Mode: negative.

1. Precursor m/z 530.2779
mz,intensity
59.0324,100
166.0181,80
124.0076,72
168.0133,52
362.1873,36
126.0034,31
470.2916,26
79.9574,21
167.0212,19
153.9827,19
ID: Best ion formula, uncertain: C26H44NO8S-. RT 3.8 min. Collision energy 30.

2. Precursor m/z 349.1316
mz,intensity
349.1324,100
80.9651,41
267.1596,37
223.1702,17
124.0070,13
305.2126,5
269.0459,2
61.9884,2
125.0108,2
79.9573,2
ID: Tentative formulas, best first: C15H25O7S- (62% of fragment height). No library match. RT 3.9 min. Collision energy 30.

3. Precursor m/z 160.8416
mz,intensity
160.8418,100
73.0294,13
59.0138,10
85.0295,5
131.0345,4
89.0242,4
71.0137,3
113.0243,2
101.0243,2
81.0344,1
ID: No formula scored well. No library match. RT 3.9 min. Collision energy 30.

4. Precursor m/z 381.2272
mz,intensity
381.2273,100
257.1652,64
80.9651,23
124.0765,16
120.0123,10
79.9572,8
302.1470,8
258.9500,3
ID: Best ion formula, uncertain: C21H33O6-. Some main peaks are unassigned, so the spectrum may be mixed. RT 3.9 min. Collision energy 30.

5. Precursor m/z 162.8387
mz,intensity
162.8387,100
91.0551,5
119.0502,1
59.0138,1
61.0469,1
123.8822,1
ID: No formula scored well. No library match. RT 3.9 min. Collision energy 30.

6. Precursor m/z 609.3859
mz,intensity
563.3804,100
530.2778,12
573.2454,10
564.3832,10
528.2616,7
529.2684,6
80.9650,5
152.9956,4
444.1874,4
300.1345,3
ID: Best ion formula, uncertain: C31H53N4O8-. Class: Steroids and steroid derivatives. Estimated probability 0.89. RT 3.9 min. Collision energy 30.
Assigned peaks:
  563.3804 = C30H51N4O6-

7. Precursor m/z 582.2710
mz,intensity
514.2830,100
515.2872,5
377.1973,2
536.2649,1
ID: Tentatively Taurocholic acid, CC(CCC(=O)NCCS(=O)(=O)O)C1CCC2C3C(O)CC4CC(O)CCC4(C)C3CC(O)C12C or a related isomer (C26H45NO7S, [M-H+HCOONa]-). This ion alone may not settle the call. Estimated probability 0.59. RT 4.0 min. Collision energy 30.
Assigned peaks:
  514.2830 = C26H44NO7S-

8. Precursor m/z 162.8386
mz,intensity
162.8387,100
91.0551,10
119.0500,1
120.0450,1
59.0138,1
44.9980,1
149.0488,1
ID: No formula scored well. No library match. RT 3.9 min. Collision energy 30.

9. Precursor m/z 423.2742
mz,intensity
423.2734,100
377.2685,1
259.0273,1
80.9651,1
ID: Composition C24H39O6-; not identified further. A better scan would help confirm this. RT 3.9 min. Collision energy 30.

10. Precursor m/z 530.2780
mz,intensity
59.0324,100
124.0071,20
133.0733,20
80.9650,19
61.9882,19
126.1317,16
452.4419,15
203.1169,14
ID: Best ion formula, uncertain: C26H44NO8S-. A better scan would help confirm this. Some main peaks are unassigned, so the spectrum may be mixed. RT 3.9 min. Collision energy 30.

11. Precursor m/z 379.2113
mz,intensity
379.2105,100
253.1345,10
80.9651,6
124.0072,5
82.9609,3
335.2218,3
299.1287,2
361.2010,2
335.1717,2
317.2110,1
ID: Mass differences fit H2O to 361.2010, CO2 to 335.2218. No formula scored well. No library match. RT 4.0 min. Collision energy 30.

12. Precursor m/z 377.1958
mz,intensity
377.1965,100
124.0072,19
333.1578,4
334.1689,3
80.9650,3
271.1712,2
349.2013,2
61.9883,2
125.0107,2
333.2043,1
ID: Best ion formula, uncertain: C21H29O6-. This ion alone may not settle the call. RT 3.9 min. Collision energy 30.

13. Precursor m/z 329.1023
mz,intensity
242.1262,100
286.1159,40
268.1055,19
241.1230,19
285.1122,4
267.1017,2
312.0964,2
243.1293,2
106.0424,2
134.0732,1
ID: Composition C18H17O6-; not identified further. A better scan would help confirm this. Some main peaks are unassigned, so the spectrum may be mixed. RT 3.9 min. Collision energy 30.

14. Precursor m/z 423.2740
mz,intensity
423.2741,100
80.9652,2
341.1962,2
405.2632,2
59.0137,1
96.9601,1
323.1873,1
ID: Best ion formula, uncertain: C24H39O6-. Estimated probability 0.71. RT 3.9 min. Collision energy 30.
Assigned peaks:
  423.2741 = C24H39O6- precursor
  405.2632 = C24H37O5-
  341.1962 = C18H29O6-
  59.0137 = C2H3O2-

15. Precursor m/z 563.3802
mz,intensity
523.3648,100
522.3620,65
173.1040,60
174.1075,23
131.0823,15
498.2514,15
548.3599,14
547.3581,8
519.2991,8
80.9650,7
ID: Composition C30H51N4O6-; not identified further. RT 3.9 min. Collision energy 30.

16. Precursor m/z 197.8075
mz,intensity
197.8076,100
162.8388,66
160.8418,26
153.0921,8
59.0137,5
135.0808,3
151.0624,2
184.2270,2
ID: Reads as inorganic or metal-containing ion. Estimated probability 0.80. RT 3.9 min. Collision energy 30.

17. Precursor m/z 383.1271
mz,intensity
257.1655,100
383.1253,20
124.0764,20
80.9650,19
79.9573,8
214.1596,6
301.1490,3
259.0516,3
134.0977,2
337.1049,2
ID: Tentative formulas, best first: C17H23N2O6S- (77% of fragment height). The first would be C17H24N2O6S as [M-H]-. If C17H23N2O6S-: assigned ions: 257.1655 C16H21N2O-, 214.1596 C15H20N-, 124.0764 C7H10NO-, 80.9650 HO3S-. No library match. RT 3.9 min. Collision energy 30.

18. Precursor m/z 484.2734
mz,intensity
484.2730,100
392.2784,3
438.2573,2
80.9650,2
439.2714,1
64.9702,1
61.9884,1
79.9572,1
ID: Best ion formula, uncertain: C25H42NO6S-. This ion alone may not settle the call. RT 3.9 min. Collision energy 30.

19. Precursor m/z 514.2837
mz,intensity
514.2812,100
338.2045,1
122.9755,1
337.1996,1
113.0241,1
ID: Best ion formula, uncertain: C26H44NO7S-. Estimated probability 0.54. RT 3.9 min. Collision energy 30.
Assigned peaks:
  514.2812 = C26H44NO7S- precursor
  337.1996 = C23H29S-
  122.9755 = C2H3O4S-
  113.0241 = C5H5O3-
Ranked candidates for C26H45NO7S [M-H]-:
  Taurocholic acid, CC(CCC(=O)NCCS(=O)(=O)O)C1CCC2C3C(O)CC4CC(O)CCC4(C)C3CC(O)C12C, p=11%
  something else, p=89%

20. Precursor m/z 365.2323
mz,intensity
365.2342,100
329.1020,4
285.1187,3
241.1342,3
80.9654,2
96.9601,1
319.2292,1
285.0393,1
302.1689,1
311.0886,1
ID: Best ion formula, uncertain: C21H33O5-. This ion alone may not settle the call. RT 3.9 min. Collision energy 30.

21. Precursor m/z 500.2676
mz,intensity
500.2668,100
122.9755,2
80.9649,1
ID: Best ion formula, uncertain: C25H42NO7S-. Estimated probability 0.69. RT 4.0 min. Collision energy 30.
Assigned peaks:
  500.2668 = C25H42NO7S- precursor
  122.9755 = C2H3O4S-
  80.9649 = HO3S-

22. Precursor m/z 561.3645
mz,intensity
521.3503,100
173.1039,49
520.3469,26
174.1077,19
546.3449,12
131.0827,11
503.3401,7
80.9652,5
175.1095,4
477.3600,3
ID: Ion C30H49N4O6-, likely [M-H]- of C30H50N4O6; structure open. RT 4.0 min. Collision energy 30.

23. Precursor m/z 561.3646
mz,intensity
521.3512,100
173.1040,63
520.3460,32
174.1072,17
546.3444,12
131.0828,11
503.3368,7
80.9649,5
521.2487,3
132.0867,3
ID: Ion C30H49N4O6-, likely [M-H]- of C30H50N4O6; structure open. RT 4.0 min. Collision energy 30.

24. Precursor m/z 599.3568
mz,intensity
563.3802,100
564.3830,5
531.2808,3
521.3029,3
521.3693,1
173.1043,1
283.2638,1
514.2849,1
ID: Best ion formula, uncertain: C30H52ClN4O6-. Estimated probability 0.54. RT 3.9 min. Collision energy 30.
Assigned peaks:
  563.3802 = C30H51N4O6-

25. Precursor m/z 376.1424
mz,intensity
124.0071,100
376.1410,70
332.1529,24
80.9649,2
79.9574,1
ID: Best ion formula, uncertain: C16H26NO7S-. Estimated probability 0.83. RT 3.9 min. Collision energy 30.
Assigned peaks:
  376.1410 = C16H26NO7S- precursor
  332.1529 = C15H26NO5S-
  124.0071 = C2H6NO3S-

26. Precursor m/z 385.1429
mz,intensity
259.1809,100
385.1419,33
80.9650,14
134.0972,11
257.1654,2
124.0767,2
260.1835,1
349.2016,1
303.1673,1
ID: Tentative formulas, best first: C17H25N2O6S- (90% of fragment height). The first would be C17H26N2O6S as [M-H]-. If C17H25N2O6S-: fragment formulas: 259.1809 C16H23N2O-, 134.0972 C9H12N-, 80.9650 HO3S-. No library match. RT 3.9 min. Collision energy 30.

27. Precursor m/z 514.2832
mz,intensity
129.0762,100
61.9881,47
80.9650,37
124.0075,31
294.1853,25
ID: Best ion formula, uncertain: C26H44NO7S-. RT 4.0 min. Collision energy 30.

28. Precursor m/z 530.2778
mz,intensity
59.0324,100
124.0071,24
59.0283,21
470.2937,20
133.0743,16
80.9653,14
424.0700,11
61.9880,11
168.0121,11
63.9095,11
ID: Best ion formula, uncertain: C26H44NO8S-. A better scan would help confirm this. Some main peaks are unassigned, so the spectrum may be mixed. RT 3.9 min. Collision energy 30.

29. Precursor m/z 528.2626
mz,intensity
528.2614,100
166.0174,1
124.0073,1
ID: Best ion formula, uncertain: C26H42NO8S-. Estimated probability 0.81. RT 3.9 min. Collision energy 30.
Assigned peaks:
  528.2614 = C26H42NO8S- precursor
  166.0174 = C4H8NO4S-
  124.0073 = C2H6NO3S-

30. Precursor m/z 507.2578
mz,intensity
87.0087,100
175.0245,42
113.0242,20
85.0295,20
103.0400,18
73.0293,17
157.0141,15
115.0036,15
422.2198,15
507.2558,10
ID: Best ion formula, uncertain: C27H39O9-. A better scan would help confirm this. Estimated probability 0.83. RT 4.0 min. Collision energy 30.
Assigned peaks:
  507.2558 = C27H39O9- precursor
  175.0245 = C6H7O6-
  157.0141 = C6H5O5-
  115.0036 = C4H3O4-
  113.0242 = C5H5O3-
  103.0400 = C4H7O3-
  87.0087 = C3H3O3-
  85.0295 = C4H5O2-
  73.0293 = C3H5O2-

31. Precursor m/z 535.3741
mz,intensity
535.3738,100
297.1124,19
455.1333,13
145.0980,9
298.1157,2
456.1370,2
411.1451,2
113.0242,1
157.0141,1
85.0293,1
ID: Best ion formula, uncertain: C30H51N2O6-. A better scan would help confirm this. RT 3.9 min. Collision energy 30.

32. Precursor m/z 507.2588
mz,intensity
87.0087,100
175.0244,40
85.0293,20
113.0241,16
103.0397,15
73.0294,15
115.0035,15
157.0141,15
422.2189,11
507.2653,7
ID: Ion C27H39O9-, likely [M-H]- of C27H40O9; structure open. A better scan would help confirm this. Estimated probability 0.78. RT 4.0 min. Collision energy 30.
Assigned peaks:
  175.0244 = C6H7O6-
  157.0141 = C6H5O5-
  115.0035 = C4H3O4-
  113.0241 = C5H5O3-
  103.0397 = C4H7O3-
  87.0087 = C3H3O3-
  85.0293 = C4H5O2-
  73.0294 = C3H5O2-

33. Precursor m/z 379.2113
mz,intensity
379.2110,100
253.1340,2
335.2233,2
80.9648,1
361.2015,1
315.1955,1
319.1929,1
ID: Best ion formula, uncertain: C21H31O6-. A better scan would help confirm this. RT 3.9 min. Collision energy 30.

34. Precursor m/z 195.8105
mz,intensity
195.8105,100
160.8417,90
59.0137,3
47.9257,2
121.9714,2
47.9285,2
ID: Reads as inorganic or metal-containing ion. Estimated probability 0.65. RT 4.0 min. Collision energy 30.

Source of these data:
Species: Mus musculus
Acquired on: Thermo Orbitrap Exploris 120
Preparation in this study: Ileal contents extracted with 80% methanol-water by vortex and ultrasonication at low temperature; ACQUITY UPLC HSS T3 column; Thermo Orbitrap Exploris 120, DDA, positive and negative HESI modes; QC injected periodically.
Extract: 80% methanol-water
Dose: 0 mg/kg
Treatment: saline control (gavage)
Time: 8 weeks
Strain: C57BL/6J
Material: ileal contents
Dataset: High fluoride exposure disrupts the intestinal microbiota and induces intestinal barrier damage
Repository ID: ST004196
